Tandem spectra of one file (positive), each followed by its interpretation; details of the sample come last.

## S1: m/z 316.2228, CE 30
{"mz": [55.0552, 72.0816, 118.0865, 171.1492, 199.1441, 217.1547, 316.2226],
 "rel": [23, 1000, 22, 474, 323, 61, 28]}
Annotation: [M+H]+ of C15H29N3O4; probably CC(C)C(N)C(=O)NC(C(=O)NC(C(=O)O)C(C)C)C(C)C or a near isomer. Likely class: Polypeptides. (p = 0.76).
Candidates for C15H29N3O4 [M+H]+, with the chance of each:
  CC(C)C(N)C(=O)NC(C(=O)NC(C(=O)O)C(C)C)C(C)C, p=0.76
  other, p=0.24
Assigned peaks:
  72.0816 C4H10N+
  171.1492 C9H19N2O+ (loss of C6H11NO3)
  199.1441 C10H19N2O2+ (loss of C5H11NO2)
  217.1547 C10H21N2O3+ (loss of C5H9NO)
  316.2226 precursor

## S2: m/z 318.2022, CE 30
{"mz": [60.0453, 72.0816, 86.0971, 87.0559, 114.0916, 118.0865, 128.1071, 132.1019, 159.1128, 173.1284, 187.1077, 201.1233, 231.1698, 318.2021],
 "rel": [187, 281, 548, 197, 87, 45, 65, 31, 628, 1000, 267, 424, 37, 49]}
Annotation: Tentatively Ser-Val-Leu, CC(C)CC(NC(=O)C(NC(=O)C(N)CO)C(C)C)C(=O)O or a related isomer (C14H27N3O5, [M+H]+). Likely class: Carboxylic acids and derivatives. (p = 0.52).
Candidates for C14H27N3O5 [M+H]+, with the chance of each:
  Ser-Val-Ile, CCC(C)C(NC(=O)C(NC(=O)C(N)CO)C(C)C)C(=O)O, p=0.20
  Ser-Val-Leu, CC(C)CC(NC(=O)C(NC(=O)C(N)CO)C(C)C)C(=O)O, p=0.15
  Ser-Leu-Val, CC(C)CC(NC(=O)C(N)CO)C(=O)NC(C(=O)O)C(C)C, p=0.07
  other, p=0.58
Assigned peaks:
  60.0453 C2H6NO+
  72.0816 C4H10N+
  86.0971 C5H12N+
  87.0559 C3H7N2O+
  114.0916 C6H12NO+
  118.0865 C5H12NO2+
  128.1071 C7H14NO+ (loss of C7H14N2O4)
  159.1128 C7H15N2O2+ (loss of C7H13NO3)
  173.1284 C8H17N2O2+ (loss of C6H11NO3)
  187.1077 C8H15N2O3+ (loss of C6H13NO2)
  201.1233 C9H17N2O3+ (loss of C5H11NO2)
  318.2021 precursor

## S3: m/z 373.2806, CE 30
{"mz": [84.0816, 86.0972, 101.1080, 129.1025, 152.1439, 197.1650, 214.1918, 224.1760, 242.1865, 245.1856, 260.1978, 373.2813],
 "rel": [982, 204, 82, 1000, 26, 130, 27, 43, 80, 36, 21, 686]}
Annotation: Tentatively Leu-Lys-Leu, CC(C)CC(N)C(=O)NC(CCCCN)C(=O)NC(CC(C)C)C(=O)O or a related isomer (C18H36N4O4, [M+H]+). Likely class: Polypeptides. (p = 0.53).
Assigned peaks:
  84.0816 C5H10N+
  86.0972 C5H12N+
  101.1080 C5H13N2+
  129.1025 C6H13N2O+
  197.1650 C11H21N2O+ (loss of C7H16N2O3)
  224.1760 C12H22N3O+ (loss of C6H15NO3)
  242.1865 C12H24N3O2+ (loss of C6H13NO2)
  373.2813 precursor

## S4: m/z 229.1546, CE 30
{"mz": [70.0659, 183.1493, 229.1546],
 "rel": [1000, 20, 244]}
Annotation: C11H21N2O3+; most likely C11H20N2O3 as [M+H]+. No structure assigned. Likely class: Carboxylic acids and derivatives. (p = 0.90).
Candidates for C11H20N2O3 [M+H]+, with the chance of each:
  Pro-ile, CCC(C)C(NC(=O)C1CCCN1)C(=O)O, p=0.28
  other, p=0.72
Assigned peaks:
  70.0659 C4H8N+ (loss of C7H13NO3)
  229.1546 precursor

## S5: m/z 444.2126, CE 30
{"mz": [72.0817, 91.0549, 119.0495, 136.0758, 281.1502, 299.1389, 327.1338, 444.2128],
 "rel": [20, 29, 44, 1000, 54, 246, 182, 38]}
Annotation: Tentatively Tyr-Tyr-Val, CC(C)C(NC(=O)C(Cc1ccc(O)cc1)NC(=O)C(N)Cc1ccc(O)cc1)C(=O)O or a related isomer (C23H29N3O6, [M+H]+). (p = 0.56).
Candidates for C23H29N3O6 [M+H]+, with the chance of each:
  Tyr-Tyr-Val, CC(C)C(NC(=O)C(Cc1ccc(O)cc1)NC(=O)C(N)Cc1ccc(O)cc1)C(=O)O, p=0.56
  other, p=0.44
Assigned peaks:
  119.0495 C8H7O+
  136.0758 C8H10NO+
  281.1502 C14H21N2O4+ (loss of C9H9NO2)
  299.1389 C17H19N2O3+ (loss of C6H11NO3)
  327.1338 C18H19N2O4+ (loss of C5H11NO2)
  444.2128 precursor

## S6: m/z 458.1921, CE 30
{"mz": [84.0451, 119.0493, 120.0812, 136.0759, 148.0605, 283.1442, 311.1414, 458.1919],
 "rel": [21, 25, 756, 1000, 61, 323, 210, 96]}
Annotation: [M+H]+ of C23H27N3O7; probably Phe-Tyr-Glu, NC(Cc1ccccc1)C(=O)NC(Cc1ccc(O)cc1)C(=O)NC(CCC(=O)O)C(=O)O or a near isomer. Likely class: Polypeptides. (p = 0.71).
Candidates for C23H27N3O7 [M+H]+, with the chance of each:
  Phe-Tyr-Glu, NC(Cc1ccccc1)C(=O)NC(Cc1ccc(O)cc1)C(=O)NC(CCC(=O)O)C(=O)O, p=0.71
  other, p=0.29
Assigned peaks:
  120.0812 C8H10N+
  136.0759 C8H10NO+
  148.0605 C5H10NO4+
  283.1442 C17H19N2O2+ (loss of C6H9NO5)
  311.1414 C21H17N3+•
  458.1919 precursor

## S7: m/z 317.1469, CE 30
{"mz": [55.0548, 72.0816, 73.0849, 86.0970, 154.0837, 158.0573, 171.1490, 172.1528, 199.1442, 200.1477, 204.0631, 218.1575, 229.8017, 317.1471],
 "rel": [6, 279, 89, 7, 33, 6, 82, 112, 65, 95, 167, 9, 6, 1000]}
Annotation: Tentatively H-Leu-Tyr-OH, CC(C)CC(N)C(=O)NC(Cc1ccc(O)cc1)C(=O)O or a related isomer (C15H22N2O4, [M+Na]+). (p = 0.56).
Candidates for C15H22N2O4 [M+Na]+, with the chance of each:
  H-Leu-Tyr-OH, CC(C)CC(N)C(=O)NC(Cc1ccc(O)cc1)C(=O)O, p=0.06
  Ile-Tyr, CCC(C)C(N)C(=O)NC(Cc1ccc(O)cc1)C(=O)O, p=0.05
  other, p=0.89
Assigned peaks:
  72.0816 C4H10N+
  154.0837 C6H13NNaO2+ (loss of C9H9NO2)
  171.1490 C9H19N2O+ (loss of C6H3NaO3)
  199.1442 C10H19N2O2+ (loss of C5H3NaO2)
  204.0631 C9H11NNaO3+ (loss of C6H11NO)
  317.1471 precursor

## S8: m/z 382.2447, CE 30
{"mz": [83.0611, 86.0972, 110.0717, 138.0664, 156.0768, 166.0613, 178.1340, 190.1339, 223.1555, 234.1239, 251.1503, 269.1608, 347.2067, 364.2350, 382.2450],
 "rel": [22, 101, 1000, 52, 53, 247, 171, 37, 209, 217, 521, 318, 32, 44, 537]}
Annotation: Tentatively CCC(C)C(N)C(=O)NC(Cc1cnc[nH]1)C(=O)NC(CC(C)C)C(=O)O or a related isomer (C18H31N5O4, [M+H]+). Likely class: Polypeptides. (p = 0.53).
Candidates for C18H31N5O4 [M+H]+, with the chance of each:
  CC(C)CC(N)C(=O)NC(Cc1cnc[nH]1)C(=O)NC(CC(C)C)C(=O)O, p=0.15
  CCC(C)C(NC(=O)C(Cc1cnc[nH]1)NC(=O)C(N)CC(C)C)C(=O)O, p=0.09
  CCC(C)C(N)C(=O)NC(Cc1cnc[nH]1)C(=O)NC(CC(C)C)C(=O)O, p=0.05
  CCC(C)C(N)C(=O)NC(Cc1cnc[nH]1)C(=O)NC(C(=O)O)C(C)CC, p=0.04
  other, p=0.67
Assigned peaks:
  86.0972 C5H12N+
  110.0717 C5H8N3+
  138.0664 C6H8N3O+
  156.0768 C6H10N3O2+
  166.0613 C7H8N3O2+
  178.1340 C10H16N3+
  223.1555 C11H19N4O+ (loss of C7H13NO3)
  234.1239 C12H16N3O2+ (loss of C6H16N2O2)
  251.1503 C12H19N4O2+ (loss of C6H13NO2)
  269.1608 C12H21N4O3+ (loss of C6H11NO)
  364.2350 C18H30N5O3+ (loss of H2O)
  382.2450 precursor

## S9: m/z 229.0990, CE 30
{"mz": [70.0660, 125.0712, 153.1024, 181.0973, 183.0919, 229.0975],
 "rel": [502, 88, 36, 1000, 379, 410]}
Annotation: C13H13N2O2+; most likely C13H12N2O2 as [M+H]+. No structure assigned.

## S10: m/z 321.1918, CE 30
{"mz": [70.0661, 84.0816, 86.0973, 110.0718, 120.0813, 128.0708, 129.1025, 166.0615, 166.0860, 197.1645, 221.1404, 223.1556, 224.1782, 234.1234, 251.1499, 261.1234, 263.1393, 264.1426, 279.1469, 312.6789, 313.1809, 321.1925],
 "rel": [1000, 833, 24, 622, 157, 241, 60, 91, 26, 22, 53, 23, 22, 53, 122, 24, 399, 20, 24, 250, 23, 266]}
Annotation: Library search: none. Formula: undetermined. Low-mass fragments fit 129.1025 C6H13N2O+, 128.0708 C6H10NO2+, 120.0813 C8H10N+, 110.0718 C5H8N3+. Commonly read as 120.0813 (phenylalanine immonium), 110.0718 (histidine immonium), though other structures fit.

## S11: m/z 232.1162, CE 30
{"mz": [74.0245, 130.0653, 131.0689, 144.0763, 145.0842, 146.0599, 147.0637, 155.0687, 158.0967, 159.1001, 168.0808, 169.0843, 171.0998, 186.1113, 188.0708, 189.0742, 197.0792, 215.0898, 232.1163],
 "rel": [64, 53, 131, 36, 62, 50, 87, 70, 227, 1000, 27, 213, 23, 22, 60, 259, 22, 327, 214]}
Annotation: Composition C13H15N2O2+; not identified further. What was isolated is the M+1 isotope of that ion.

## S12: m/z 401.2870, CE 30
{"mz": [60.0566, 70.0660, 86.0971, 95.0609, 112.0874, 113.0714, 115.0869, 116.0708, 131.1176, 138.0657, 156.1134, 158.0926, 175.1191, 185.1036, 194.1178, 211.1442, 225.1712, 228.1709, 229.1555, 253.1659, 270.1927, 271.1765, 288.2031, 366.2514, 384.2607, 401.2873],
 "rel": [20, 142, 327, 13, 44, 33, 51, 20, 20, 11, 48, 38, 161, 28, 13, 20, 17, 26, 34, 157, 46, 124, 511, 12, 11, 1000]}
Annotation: Tentatively Ile-Arg-Leu, CCC(C)C(N)C(=O)NC(CCCN=C(N)N)C(=O)NC(CC(C)C)C(=O)O or a related isomer (C18H36N6O4, [M+H]+). Likely class: Polypeptides. (p = 0.53).
Assigned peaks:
  70.0660 C4H8N+
  86.0971 C5H12N+
  112.0874 C5H10N3+
  113.0714 C5H9N2O+
  115.0869 C5H11N2O+
  156.1134 C7H14N3O+
  158.0926 C6H12N3O2+
  175.1191 C6H15N4O2+
  185.1036 C7H13N4O2+
  228.1709 C11H22N3O2+ (loss of C7H15N3O2)
  229.1555 C11H21N2O3+ (loss of C7H16N4O)
  253.1659 C12H21N4O2+ (loss of C6H16N2O2)
  270.1927 C12H24N5O2+ (loss of C6H13NO2)
  271.1765 C12H23N4O3+ (loss of C6H14N2O)
  288.2031 C12H26N5O3+ (loss of C6H11NO)
  401.2873 precursor

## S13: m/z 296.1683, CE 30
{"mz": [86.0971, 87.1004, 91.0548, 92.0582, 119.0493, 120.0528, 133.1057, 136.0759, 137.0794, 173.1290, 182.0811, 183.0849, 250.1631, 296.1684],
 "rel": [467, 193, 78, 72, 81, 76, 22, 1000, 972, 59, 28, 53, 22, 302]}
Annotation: [M+H]+ of C15H22N2O4; probably H-Tyr-Leu-OH, CC(C)CC(NC(=O)C(N)Cc1ccc(O)cc1)C(=O)O or a near isomer. What was isolated is the M+1 isotope of that ion. (p = 0.89).

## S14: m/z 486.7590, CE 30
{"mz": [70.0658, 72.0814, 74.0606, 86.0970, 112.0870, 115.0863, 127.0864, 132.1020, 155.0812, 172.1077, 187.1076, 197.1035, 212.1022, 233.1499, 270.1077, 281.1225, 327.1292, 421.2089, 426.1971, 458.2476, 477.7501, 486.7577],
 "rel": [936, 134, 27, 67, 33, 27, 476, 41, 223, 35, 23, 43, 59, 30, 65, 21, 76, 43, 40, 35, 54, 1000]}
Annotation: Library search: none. Formula: undetermined. Low-mass fragments fit 127.0864 C6H11N2O+, 86.0970 C5H12N+.

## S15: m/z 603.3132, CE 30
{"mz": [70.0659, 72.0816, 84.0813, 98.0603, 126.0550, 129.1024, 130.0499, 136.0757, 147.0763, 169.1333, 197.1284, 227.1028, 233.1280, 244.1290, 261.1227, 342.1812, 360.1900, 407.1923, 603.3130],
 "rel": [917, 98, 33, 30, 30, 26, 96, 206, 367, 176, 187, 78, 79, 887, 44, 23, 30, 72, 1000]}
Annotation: [M+H]+ of C29H42N6O8; probably CC(C)C(N)C(=O)N1CCCC1C(=O)NC(Cc1ccc(O)cc1)C(=O)N1CCCC1C(=O)NC(CCC(N)=O)C(=O)O or a near isomer. Likely class: Polypeptides. (p = 0.78).
Candidates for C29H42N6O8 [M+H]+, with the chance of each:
  CC(C)C(N)C(=O)N1CCCC1C(=O)NC(Cc1ccc(O)cc1)C(=O)N1CCCC1C(=O)NC(CCC(N)=O)C(=O)O, p=0.78
  other, p=0.22
Assigned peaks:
  70.0659 C4H8N+
  72.0816 C4H10N+
  130.0499 C5H8NO3+
  136.0757 C8H10NO+
  147.0763 C5H11N2O3+
  169.1333 C9H17N2O+
  197.1284 C10H17N2O2+
  227.1028 C10H15N2O4+
  233.1280 C13H17N2O2+
  244.1290 C10H18N3O4+
  407.1923 C19H27N4O6+ (loss of C10H16N2O2)
  603.3130 precursor
